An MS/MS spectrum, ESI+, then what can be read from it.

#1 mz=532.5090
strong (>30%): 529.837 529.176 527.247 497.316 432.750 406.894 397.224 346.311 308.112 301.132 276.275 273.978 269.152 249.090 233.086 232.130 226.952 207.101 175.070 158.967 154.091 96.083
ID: Ion formula probably C35H66NO2+. This ion alone may not settle the call. It comes off at 10.0 min.

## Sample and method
Organism or sample type: Cyanobacteria
MS platform: maXis
Preparation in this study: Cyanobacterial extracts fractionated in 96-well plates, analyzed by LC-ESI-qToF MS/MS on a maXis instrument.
This injection: method: LC-ESI-qToF MS/MS, maXis
Project: Cyanobacteria
